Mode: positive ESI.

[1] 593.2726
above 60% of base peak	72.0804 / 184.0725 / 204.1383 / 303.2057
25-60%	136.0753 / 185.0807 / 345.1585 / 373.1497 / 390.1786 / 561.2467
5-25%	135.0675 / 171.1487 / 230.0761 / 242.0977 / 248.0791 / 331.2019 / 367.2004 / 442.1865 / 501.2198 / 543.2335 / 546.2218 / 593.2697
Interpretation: Losses from the precursor: CH4O to 561.2467. Low-mass fragments fit 72.0804 C4H10N+. No formula scored well. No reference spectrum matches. Eluted at 9.5 min.

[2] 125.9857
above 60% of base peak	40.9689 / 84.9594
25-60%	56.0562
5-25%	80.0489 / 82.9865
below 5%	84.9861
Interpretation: Likely inorganic or metal-containing ion. A better scan would help confirm this. Eluted at 9.5 min.

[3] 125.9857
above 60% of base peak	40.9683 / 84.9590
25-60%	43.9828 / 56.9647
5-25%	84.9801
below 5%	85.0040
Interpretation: Likely inorganic or metal-containing ion. Eluted at 9.5 min.

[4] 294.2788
above 60% of base peak	294.2792 [precursor]
25-60%	86.0602 [C4H8NO+]
5-25%	69.0678 / 71.0865 [C5H11+] / 83.0855 [C6H11+] / 91.0531 [C7H7+] / 107.0864 [C8H11+ (C11H25NO lost)] / 109.1018 [C8H13+ (C11H23NO lost)] / 147.1159 [C11H15+ (C8H21NO lost)] / 192.0413 / 264.2665 [C18H34N+ (CH2O lost)]
below 5%	73.0498 / 81.0696 [C6H9+] / 119.0872 / 155.1425 [C10H19O+ (C9H17N lost)] / 158.0527 / 165.1253 / 174.2068 / 223.1322 / 276.1895
Interpretation: Tentative composition C19H36NO+. Eluted at 9.6 min.
Chance of each structure for C19H35NO [M+H]+: N-propan-2-ylhexadeca-7,10-dienamide, CCCCCC=CCC=CCCCCCC(=O)NC(C)C (0.13) | none of these (0.87)

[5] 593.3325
above 60% of base peak	136.0758 [C8H10NO+] / 204.1380 [C13H18NO+]
25-60%	72.0808 [C4H10N+] / 303.2071 [C18H27N2O2+]
5-25%	148.0751 [C9H10NO+] / 171.1487 [C9H19N2O+] / 190.1230 [C12H16NO+] / 199.1421 / 232.1344 / 258.1850 [C17H24NO+] / 367.2010 [C22H27N2O3+]
below 5%	235.1452 [C13H19N2O2+]
Interpretation: Ion C33H45N4O6+, likely [M+H]+ of C33H44N4O6; structure open. A better scan would help confirm this. Eluted at 9.6 min.

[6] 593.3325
above 60% of base peak	204.1379 [C13H18NO+] / 303.2069 [C18H27N2O2+]
25-60%	72.0805 [C4H10N+] / 136.0753 [C8H10NO+] / 171.1485 [C9H19N2O+]
5-25%	199.1452 / 205.1387 / 232.1332 [C14H18NO2+] / 235.1431 [C13H19N2O2+] / 258.1859 [C17H24NO+] / 367.2000 [C22H27N2O3+]
below 5%	143.1558 / 148.0747 [C9H10NO+] / 184.0725 / 226.0853 [C14H12NO2+]
Interpretation: Ion C33H45N4O6+, likely [M+H]+ of C33H44N4O6; structure open. A better scan would help confirm this. Eluted at 9.6 min.

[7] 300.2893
above 60% of base peak	56.0496 [C3H6N+]
25-60%	41.0381 [C3H5+] / 43.0533 [C3H7+] / 55.0538 [C4H7+] / 57.0696 [C4H9+]
5-25%	43.0178 [C2H3O+] / 44.0489 [C2H6N+] / 60.0428 / 67.0546 [C5H7+] / 72.0433 [C3H6NO+] / 82.0641 [C5H8N+] / 82.8811 / 83.0502 / 84.0810 [C5H10N+] / 91.0534 [C7H7+] / 93.0710 / 96.0782 / 100.0769 / 109.1027 / 184.1185 / 254.0637 / 256.8860
Interpretation: Ion C18H38NO2+, likely [M+H]+ of C18H37NO2; structure open. Eluted at 9.6 min.

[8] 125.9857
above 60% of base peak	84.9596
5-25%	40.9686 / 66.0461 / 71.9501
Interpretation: Likely inorganic or metal-containing ion. A better scan would help confirm this. Eluted at 9.6 min.

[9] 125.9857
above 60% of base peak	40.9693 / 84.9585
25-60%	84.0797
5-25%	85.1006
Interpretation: Likely inorganic or metal-containing ion. Eluted at 9.6 min.

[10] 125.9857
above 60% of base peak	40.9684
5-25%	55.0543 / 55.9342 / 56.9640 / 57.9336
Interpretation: Likely inorganic or metal-containing ion. Eluted at 9.6 min.

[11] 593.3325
above 60% of base peak	593.3332 [precursor]
5-25%	204.1362 / 331.2000 [C19H27N2O3+] / 362.2066 [C19H28N3O4+] / 390.1774 [C20H26N2O6+•] / 430.2686 [C24H36N3O4+ (C9H9NO2 lost)] / 494.2641 [C28H36N3O5+ (C5H9NO lost)] / 565.3376 [C32H45N4O5+ (CO lost)]
below 5%	189.1266 [C13H17O+] / 235.1424 [C13H19N2O2+] / 333.1669 / 367.2016 [C22H27N2O3+] / 388.1460 / 431.2672 / 449.2387 [C22H33N4O6+ (C11H12 lost)] / 457.0164 / 493.2789 [C28H37N4O4+ (C5H8O2 lost)] / 495.2684 / 522.2640 / 548.3174 / 566.3408 / 576.1326
Interpretation: Tentative composition C33H45N4O6+. Eluted at 9.7 min.

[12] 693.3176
above 60% of base peak	346.1549 [C21H20N3O2+]
25-60%	693.3181 [precursor]
5-25%	348.1699 [C21H22N3O2+]
Interpretation: Tentative composition C42H41N6O4+. Eluted at 9.7 min.

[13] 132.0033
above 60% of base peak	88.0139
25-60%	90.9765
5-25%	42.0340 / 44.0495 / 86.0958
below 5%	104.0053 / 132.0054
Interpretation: Likely inorganic or metal-containing ion. A better scan would help confirm this. Eluted at 9.7 min.

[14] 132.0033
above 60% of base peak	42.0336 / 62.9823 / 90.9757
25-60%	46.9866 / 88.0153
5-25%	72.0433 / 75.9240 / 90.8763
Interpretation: Likely inorganic or metal-containing ion. Eluted at 9.7 min.

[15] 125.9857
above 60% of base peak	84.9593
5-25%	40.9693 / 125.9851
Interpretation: Likely inorganic or metal-containing ion. A better scan would help confirm this. Eluted at 9.7 min.

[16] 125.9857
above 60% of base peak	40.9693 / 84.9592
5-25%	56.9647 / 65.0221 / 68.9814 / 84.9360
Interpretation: Likely inorganic or metal-containing ion. Eluted at 9.7 min.

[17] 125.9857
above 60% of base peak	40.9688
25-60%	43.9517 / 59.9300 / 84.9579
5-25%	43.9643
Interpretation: Likely inorganic or metal-containing ion. Eluted at 9.7 min.

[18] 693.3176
above 60% of base peak	346.1552 [C21H20N3O2+] / 693.3192 [precursor]
5-25%	348.1706 [C21H22N3O2+]
Interpretation: Tentative composition C42H41N6O4+. Eluted at 9.7 min.

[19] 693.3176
above 60% of base peak	318.1605 [C20H20N3O+] / 346.1550 [C21H20N3O2+]
25-60%	134.0965 [C9H12N+] / 157.0759 [C10H9N2+]
5-25%	130.0647 [C9H8N+] / 255.0999 / 348.1706 [C21H22N3O2+]
Interpretation: Tentatively Ditryptophenaline, CN1C(=O)C2CC3(C45CC6C(=O)N(C)C(Cc7ccccc7)C(=O)N6C4Nc4ccccc45)c4ccccc4NC3N2C(=O)C1Cc1ccccc1 or a related isomer (C42H40N6O4, [M+H]+). Eluted at 9.7 min.
Chance of each structure for C42H40N6O4 [M+H]+: Ditryptophenaline, CN1C(=O)C2CC3(C45CC6C(=O)N(C)C(Cc7ccccc7)C(=O)N6C4Nc4ccccc45)c4ccccc4NC3N2C(=O)C1Cc1ccccc1 (0.41) | CN1C(=O)C(Cc2cn(C34CC5C(=O)N(C)C(Cc6ccccc6)C(=O)N5C3Nc3ccccc34)c3ccccc23)NC(=O)C1Cc1ccccc1 (0.20) | CN1C(=O)C(Cc2c[nH]c3cc(C45CC6C(=O)N(C)C(Cc7ccccc7)C(=O)N6C4Nc4ccccc45)ccc23)NC(=O)C1Cc1ccccc1 (0.05) | none of these (0.34)

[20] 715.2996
above 60% of base peak	715.3002 [precursor]
25-60%	624.2451
5-25%	368.1364
below 5%	162.0388 / 226.0974 [C13H12N3O+] / 239.0759 / 240.0866 / 253.0962 [C15H13N2O2+] / 277.0805 [C12H10N6NaO+] / 278.0874 / 280.1070 / 318.1589 / 369.1435 / 370.1512 / 484.1826 / 485.1960 / 581.2230 / 625.2527
Interpretation: Ion C42H40N6NaO4+, likely [M+Na]+ of C42H40N6O4; structure open. Eluted at 9.7 min.
Chance of each structure for C42H40N6O4 [M+Na]+: Ditryptophenaline, CN1C(=O)C2CC3(C45CC6C(=O)N(C)C(Cc7ccccc7)C(=O)N6C4Nc4ccccc45)c4ccccc4NC3N2C(=O)C1Cc1ccccc1 (0.19) | CN1C(=O)C(Cc2cn(C34CC5C(=O)N(C)C(Cc6ccccc6)C(=O)N5C3Nc3ccccc34)c3ccccc23)NC(=O)C1Cc1ccccc1 (0.08) | none of these (0.73)

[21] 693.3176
above 60% of base peak	318.1609 / 346.1555 [C21H20N3O2+]
25-60%	134.0963 [C9H12N+] / 157.0759 [C10H9N2+]
5-25%	130.0650 [C9H8N+] / 255.1006 [C16H15O3+] / 348.1715
Interpretation: Tentatively Ditryptophenaline, CN1C(=O)C2CC3(C45CC6C(=O)N(C)C(Cc7ccccc7)C(=O)N6C4Nc4ccccc45)c4ccccc4NC3N2C(=O)C1Cc1ccccc1 or a related isomer (C42H40N6O4, [M+H]+). Eluted at 9.7 min.
Chance of each structure for C42H40N6O4 [M+H]+: Ditryptophenaline, CN1C(=O)C2CC3(C45CC6C(=O)N(C)C(Cc7ccccc7)C(=O)N6C4Nc4ccccc45)c4ccccc4NC3N2C(=O)C1Cc1ccccc1 (0.41) | CN1C(=O)C(Cc2cn(C34CC5C(=O)N(C)C(Cc6ccccc6)C(=O)N5C3Nc3ccccc34)c3ccccc23)NC(=O)C1Cc1ccccc1 (0.20) | CN1C(=O)C(Cc2c[nH]c3cc(C45CC6C(=O)N(C)C(Cc7ccccc7)C(=O)N6C4Nc4ccccc45)ccc23)NC(=O)C1Cc1ccccc1 (0.05) | none of these (0.34)

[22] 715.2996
above 60% of base peak	715.3017 [precursor]
25-60%	624.2459
5-25%	368.1382
below 5%	130.0658 [C9H8N+] / 149.0299 / 367.1264 [C19H16N6NaO+] / 369.1406 / 370.1502 / 485.1953 / 499.2093 / 581.2330
Interpretation: Ion C42H40N6NaO4+, likely [M+Na]+ of C42H40N6O4; structure open. Eluted at 9.7 min.
Chance of each structure for C42H40N6O4 [M+Na]+: Ditryptophenaline, CN1C(=O)C2CC3(C45CC6C(=O)N(C)C(Cc7ccccc7)C(=O)N6C4Nc4ccccc45)c4ccccc4NC3N2C(=O)C1Cc1ccccc1 (0.27) | CN1C(=O)C(Cc2cn(C34CC5C(=O)N(C)C(Cc6ccccc6)C(=O)N5C3Nc3ccccc34)c3ccccc23)NC(=O)C1Cc1ccccc1 (0.11) | Cc1cccc2c1C1(C34CC5C(=O)NC(Cc6ccccc6)C(=O)N5C3Nc3cccc(C)c34)CC3C(=O)NC(Cc4ccccc4)C(=O)N3C1N2 (0.05) | Cc1ccc2c(c1)C1(C34CC5C(=O)NC(Cc6ccccc6)C(=O)N5C3Nc3ccc(C)cc34)CC3C(=O)NC(Cc4ccccc4)C(=O)N3C1N2 (0.04) | Cc1ccccc1CC1NC(=O)C2CC3(C45CC6C(=O)NC(Cc7ccccc7C)C(=O)N6C4Nc4ccccc45)c4ccccc4NC3N2C1=O (0.03) | none of these (0.50)

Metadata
Organism or sample type: Aspergillus section Flavi
Mass spectrometer: Agilent Quadrupole Time-of-Flight LC/MS
Run details: material: agar culture plugs; extract: isopropanol:ethyl acetate (1:3) with 1% formic acid; medium: Czapek yeast agar (CYA); time: 7 days
Study: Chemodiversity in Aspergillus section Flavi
